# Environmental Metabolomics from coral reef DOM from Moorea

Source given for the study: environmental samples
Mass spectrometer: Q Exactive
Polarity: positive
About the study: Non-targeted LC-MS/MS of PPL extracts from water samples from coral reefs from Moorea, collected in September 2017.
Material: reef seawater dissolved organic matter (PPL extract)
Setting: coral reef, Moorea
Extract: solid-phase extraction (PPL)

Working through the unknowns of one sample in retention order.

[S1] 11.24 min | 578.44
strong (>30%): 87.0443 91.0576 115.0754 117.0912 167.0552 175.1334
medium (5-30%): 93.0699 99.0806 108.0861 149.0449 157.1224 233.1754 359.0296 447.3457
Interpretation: Low-mass fragments fit 157.1224 C9H17O2+, 149.0449 C5H9O5+, 117.0912 C6H13O2+, 115.0754 C6H11O2+, 99.0806 C6H11O+, 93.0699 C7H9+, 87.0443 C4H7O2+.

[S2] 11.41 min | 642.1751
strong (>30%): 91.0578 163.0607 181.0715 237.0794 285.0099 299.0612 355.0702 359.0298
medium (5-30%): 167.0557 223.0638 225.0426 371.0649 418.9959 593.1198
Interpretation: Low-mass fragments fit 163.0607 C6H11O5+.

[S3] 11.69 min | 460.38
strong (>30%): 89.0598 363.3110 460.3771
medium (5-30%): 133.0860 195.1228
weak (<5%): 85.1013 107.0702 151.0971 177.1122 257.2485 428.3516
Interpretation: Low-mass fragments fit 151.0971 C6H15O4+, 133.0860 C6H13O3+, 107.0702 C4H11O3+, 89.0598 C4H9O2+, 85.1013 C6H13+.

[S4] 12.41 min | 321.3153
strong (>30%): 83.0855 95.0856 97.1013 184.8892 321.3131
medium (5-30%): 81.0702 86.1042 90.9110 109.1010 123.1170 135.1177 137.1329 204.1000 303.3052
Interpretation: Low-mass fragments fit 137.1329 C10H17+, 123.1170 C9H15+, 109.1010 C8H13+, 97.1013 C7H13+, 95.0856 C7H11+, 83.0855 C6H11+, 81.0702 C6H9+.

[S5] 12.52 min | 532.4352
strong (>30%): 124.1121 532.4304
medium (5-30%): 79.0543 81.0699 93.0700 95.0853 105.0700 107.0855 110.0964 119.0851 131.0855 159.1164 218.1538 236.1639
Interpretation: Low-mass fragments fit 131.0855 C10H11+, 124.1121 C8H14N+, 119.0851 C9H11+, 110.0964 C7H12N+, 107.0855 C8H11+, 105.0700 C8H9+, 95.0853 C7H11+, 93.0700 C7H9+, 81.0699 C6H9+, 79.0543 C6H7+.

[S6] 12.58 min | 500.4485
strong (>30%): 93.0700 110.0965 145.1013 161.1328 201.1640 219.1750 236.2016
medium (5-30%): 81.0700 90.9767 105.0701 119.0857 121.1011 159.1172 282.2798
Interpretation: Low-mass fragments fit 161.1328 C12H17+, 159.1172 C12H15+, 145.1013 C11H13+, 121.1011 C9H13+, 119.0857 C9H11+, 110.0965 C7H12N+, 105.0701 C8H9+, 93.0700 C7H9+, 81.0700 C6H9+.
